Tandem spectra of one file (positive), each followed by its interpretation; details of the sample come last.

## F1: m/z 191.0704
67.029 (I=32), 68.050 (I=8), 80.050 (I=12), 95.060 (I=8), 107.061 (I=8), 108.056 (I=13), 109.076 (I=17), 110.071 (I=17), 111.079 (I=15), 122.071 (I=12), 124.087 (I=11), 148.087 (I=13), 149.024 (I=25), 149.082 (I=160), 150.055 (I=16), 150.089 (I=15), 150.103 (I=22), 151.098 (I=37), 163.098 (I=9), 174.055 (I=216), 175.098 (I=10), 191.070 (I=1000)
Best ion formula, uncertain: C11H11O3+. This ion alone may not settle the call. RT 623 s.

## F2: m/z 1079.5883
322.061 (I=196), 412.157 (I=392), 424.128 (I=706), 434.113 (I=267), 451.117 (I=709), 465.132 (I=182), 467.212 (I=290), 483.207 (I=317), 484.216 (I=236) C19H30N7O8+, 499.203 (I=273), 593.231 (I=284), 595.245 (I=588), 596.253 (I=283), 609.300 (I=260), 623.277 (I=226), 650.310 (I=208), 666.296 (I=789), 825.448 (I=311), 878.488 (I=724), 879.493 (I=187), 896.498 (I=1000), 897.500 (I=306)
Best ion formula, uncertain: C51H83N8O17+. (p = 0.51). RT 626 s.

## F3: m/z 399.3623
57.070 (I=130) C4H9+, 71.086 (I=62) C5H11+, 81.070 (I=111) C6H9+, 83.049 (I=70) C5H7O+, 83.085 (I=72) C6H11+, 95.086 (I=130) C7H11+, 97.065 (I=917) C6H9O+, 105.070 (I=89) C8H9+, 107.085 (I=96) C8H11+, 109.065 (I=901) C7H9O+, 109.101 (I=76) C8H13+, 119.085 (I=65) C9H11+, 123.081 (I=77) C8H11O+, 145.101 (I=120) C11H13+, 159.117 (I=94) C12H15+, 196.097 (I=130), 199.073 (I=112), 200.092 (I=101), 201.164 (I=341) C15H21+, 381.351 (I=98) C28H45+ loss of H2O, 382.279 (I=72), 399.362 (I=1000) C28H47O+ (precursor)
[M+H]+ of C28H46O; best candidate, uncertain: campest-4-en-3-one, CC(C)C(C)CCC(C)C1CCC2C3CCC4=CC(=O)CCC4(C)C3CCC12C. Class: Steroids and steroid derivatives. (p = 0.67). RT 628 s.
Possible structures for C28H46O [M+H]+ (probability): 67% campest-4-en-3-one, CC(C)C(C)CCC(C)C1CCC2C3CCC4=CC(=O)CCC4(C)C3CCC12C | 3% CCC(C)CCCC(C)C1CCC2C3CCC4=CC(=O)CCC4(C)C3CCC12C | 30% other

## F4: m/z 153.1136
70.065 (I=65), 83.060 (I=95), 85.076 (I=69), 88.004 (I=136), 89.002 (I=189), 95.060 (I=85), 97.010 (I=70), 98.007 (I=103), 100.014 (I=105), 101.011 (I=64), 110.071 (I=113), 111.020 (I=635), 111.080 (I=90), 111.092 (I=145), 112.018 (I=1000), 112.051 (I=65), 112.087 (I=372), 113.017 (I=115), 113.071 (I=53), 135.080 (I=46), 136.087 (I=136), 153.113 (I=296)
Ion formula C7H13N4+; adduct and structure open. Some main peaks are unassigned, so the spectrum may be mixed. RT 628 s.

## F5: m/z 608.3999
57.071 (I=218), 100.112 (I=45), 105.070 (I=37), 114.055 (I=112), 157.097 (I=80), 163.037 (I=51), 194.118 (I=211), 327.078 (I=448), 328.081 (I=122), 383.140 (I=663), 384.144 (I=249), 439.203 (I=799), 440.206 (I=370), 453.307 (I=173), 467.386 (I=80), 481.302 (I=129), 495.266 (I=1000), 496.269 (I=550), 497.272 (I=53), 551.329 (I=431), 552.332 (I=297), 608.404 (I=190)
Ion formula C31H54N5O7+; adduct and structure open. A better scan would help confirm this. RT 628 s.

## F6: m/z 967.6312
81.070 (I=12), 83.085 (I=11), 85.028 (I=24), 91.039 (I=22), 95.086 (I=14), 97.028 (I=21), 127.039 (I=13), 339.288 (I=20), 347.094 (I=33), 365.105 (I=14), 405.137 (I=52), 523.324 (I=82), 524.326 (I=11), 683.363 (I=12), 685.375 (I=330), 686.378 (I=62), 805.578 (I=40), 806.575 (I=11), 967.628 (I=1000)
Precursor loses C6H10O5 to 805.578. Fragments with one fitting formula: 97.028 C5H5O2+, 91.039 C3H7O3+, 85.028 C4H5O2+. RT 629 s.

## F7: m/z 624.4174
81.070 (I=689) C6H9+, 93.070 (I=223) C7H9+, 95.049 (I=350) C6H7O+, 95.086 (I=650) C7H11+, 107.086 (I=434) C8H11+, 109.101 (I=629) C8H13+, 119.086 (I=302) C9H11+, 121.101 (I=466) C9H13+, 123.044 (I=1000), 123.117 (I=212) C9H15+, 135.117 (I=388) C10H15+, 155.070 (I=243), 185.096 (I=229) C13H13O+, 191.180 (I=338) C14H23+, 295.206 (I=264) C21H27O+, 313.216 (I=330), 363.253 (I=507), 439.203 (I=387) C26H32O4P+, 471.420 (I=262), 495.266 (I=645) C30H40O4P+, 551.329 (I=417) C34H48O4P+ loss of C4H11N, 607.391 (I=308) C38H56O4P+ loss of NH3
Best ion formula, uncertain: C38H59NO4P+. This ion alone may not settle the call. (p = 0.76). RT 629 s.

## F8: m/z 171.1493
55.054 (I=21), 72.044 (I=269) C3H6NO+ loss of C6H13N, 83.086 (I=68) C6H11+ loss of C3H8N2O, 84.044 (I=24) C4H6NO+ loss of C5H13N, 89.071 (I=547) C3H9N2O+ loss of C6H10, 111.092 (I=17), 126.103 (I=23), 130.050 (I=54), 171.149 (I=1000) C9H19N2O+ (precursor)
Ion C9H19N2O+, likely [M+H]+ of C9H18N2O; structure open. (p = 0.89). RT 630 s.
Possible structures for C9H18N2O [M+H]+ (probability): 25% 3-Cyclohexyl-1,1-dimethylurea, CN(C)C(=O)NC1CCCCC1 | 75% other

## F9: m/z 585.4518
62.060 (I=256), 67.054 (I=98) C5H7+, 95.049 (I=95) C6H7O+, 107.086 (I=103) C8H11+, 109.101 (I=1000) C8H13+, 119.086 (I=113) C9H11+, 123.044 (I=105) C7H7O2+, 133.101 (I=100) C10H13+, 141.055 (I=137) C7H9O3+, 145.101 (I=137) C11H13+, 147.117 (I=189) C11H15+, 187.148 (I=126) C14H19+, 189.164 (I=168) C14H21+, 247.133 (I=148) C15H19O3+, 273.149 (I=108) C17H21O3+, 293.190 (I=104) C21H25O+, 304.264 (I=197), 306.279 (I=413), 307.283 (I=117), 311.200 (I=236) C21H27O2+, 329.211 (I=868) C21H29O3+, 330.214 (I=104)
Ion C37H61O5+, likely [M+H]+ of C37H60O5; structure open. (p = 0.76). RT 630 s.

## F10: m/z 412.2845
69.070 (I=60) C5H9+, 81.070 (I=56) C6H9+, 83.086 (I=69) C6H11+, 95.086 (I=62) C7H11+, 97.065 (I=74) C6H9O+, 143.086 (I=87) C11H11+, 170.118 (I=161) C9H16NO2+, 182.118 (I=686) C10H16NO2+, 183.121 (I=53), 196.097 (I=89) C10H14NO3+, 196.133 (I=73) C11H18NO2+, 213.164 (I=145) C16H21+, 214.107 (I=1000), 215.111 (I=72), 217.195 (I=85) C16H25+, 224.165 (I=67) C13H22NO2+, 225.164 (I=100) C17H21+, 231.174 (I=91) C16H23O+, 384.290 (I=93) C25H38NO2+ loss of CO, 394.274 (I=284) C26H36NO2+ loss of H2O, 395.277 (I=58), 412.285 (I=644) C26H38NO3+ (precursor)
Ion formula C26H38NO3+; adduct and structure open. Class: Prenol lipids. (p = 0.99). RT 631 s.

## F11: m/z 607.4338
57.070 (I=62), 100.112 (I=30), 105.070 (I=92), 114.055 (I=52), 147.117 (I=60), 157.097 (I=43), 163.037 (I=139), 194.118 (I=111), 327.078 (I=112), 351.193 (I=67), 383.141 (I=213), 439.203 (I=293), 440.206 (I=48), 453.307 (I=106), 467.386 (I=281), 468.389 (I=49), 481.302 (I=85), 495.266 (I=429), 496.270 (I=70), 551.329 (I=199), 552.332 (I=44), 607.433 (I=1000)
Best ion formula, uncertain: C37H60NaO5+. A better scan would help confirm this. RT 631 s.

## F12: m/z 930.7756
67.054 (I=804) C5H7+, 69.070 (I=456) C5H9+, 79.054 (I=321) C6H7+, 81.070 (I=1000) C6H9+, 83.086 (I=452) C6H11+, 93.070 (I=459) C7H9+, 95.086 (I=995) C7H11+, 97.101 (I=400) C7H13+, 107.086 (I=391) C8H11+, 109.101 (I=663) C8H13+, 121.101 (I=528) C9H13+, 123.117 (I=284) C9H15+, 133.101 (I=302) C10H13+, 135.117 (I=477) C10H15+, 149.133 (I=268) C11H17+, 275.201 (I=310) C18H27O2+, 277.216 (I=435) C18H29O2+, 489.357 (I=382) C30H49O5+, 601.519 (I=614) C39H69O4+, 613.481 (I=624) C39H65O5+, 615.498 (I=617) C39H67O5+, 771.611 (I=681) C48H83O7+
Ion C57H104NO8+, likely [M+NH4]+ of C57H100O8; structure open. (p = 0.88). RT 631 s.

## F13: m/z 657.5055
67.054 (I=22) C5H7+, 69.070 (I=15) C5H9+, 81.070 (I=28) C6H9+, 83.086 (I=10) C6H11+, 95.086 (I=29) C7H11+, 107.086 (I=10) C8H11+, 109.101 (I=42) C8H13+, 121.102 (I=13) C9H13+, 123.044 (I=10) C7H7O2+, 133.101 (I=10) C10H13+, 135.117 (I=11) C10H15+, 147.117 (I=12) C11H15+, 179.143 (I=21) C12H19O+, 303.232 (I=50) C20H31O2+, 319.225 (I=36) C18H32NaO3+, 321.240 (I=128) C18H34NaO3+, 322.243 (I=13), 329.211 (I=28) C21H29O3+, 337.274 (I=35) C21H37O3+, 375.251 (I=31) C21H36NaO4+, 377.267 (I=52) C21H38NaO4+, 657.506 (I=1000) C39H70NaO6+ (precursor)
Best ion formula, uncertain: C39H70NaO6+. RT 632 s.

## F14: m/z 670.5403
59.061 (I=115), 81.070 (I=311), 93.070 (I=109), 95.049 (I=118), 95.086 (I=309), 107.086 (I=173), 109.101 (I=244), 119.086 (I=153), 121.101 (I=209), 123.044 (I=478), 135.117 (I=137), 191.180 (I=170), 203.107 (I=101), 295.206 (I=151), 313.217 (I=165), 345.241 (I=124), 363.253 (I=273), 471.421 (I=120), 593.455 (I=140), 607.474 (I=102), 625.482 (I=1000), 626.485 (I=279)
Precursor loses C2H7N to 625.482. Fragments with one fitting formula: 135.117 C10H15+, 123.044 C7H7O2+, 121.101 C9H13+, 119.086 C9H11+, 109.101 C8H13+, 107.086 C8H11+, 95.086 C7H11+, 95.049 C6H7O+, 93.070 C7H9+, 81.070 C6H9+, 59.061 C2H7N2+. RT 632 s.

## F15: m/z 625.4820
81.070 (I=618) C6H9+, 93.070 (I=209) C7H9+, 95.049 (I=320) C6H7O+, 95.086 (I=625) C7H11+, 107.086 (I=401) C8H11+, 109.101 (I=505) C8H13+, 119.086 (I=244) C9H11+, 121.101 (I=428) C9H13+, 123.044 (I=1000) C7H7O2+, 133.101 (I=180) C10H13+, 135.117 (I=338) C10H15+, 155.070 (I=184) C8H11O3+, 185.096 (I=188) C13H13O+, 189.164 (I=170) C14H21+, 191.180 (I=313) C14H23+, 203.107 (I=180) C13H15O2+, 295.206 (I=250) C21H27O+, 313.216 (I=288) C21H29O2+, 345.242 (I=208) C22H33O3+, 363.253 (I=426) C22H35O4+, 471.420 (I=186) C32H55O2+, 625.482 (I=541) C40H65O5+ (precursor)
Ion formula C40H65O5+; adduct and structure open. A better scan would help confirm this. (p = 0.91). RT 632 s.

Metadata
Sample origin: Alternaria
Mass spectrometer: Q Exactive
Extract: ethyl acetate
Method: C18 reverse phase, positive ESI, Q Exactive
Material: fungal culture extract
Time: 3 weeks
Title: Chemical and Genetic Fungal Diversity
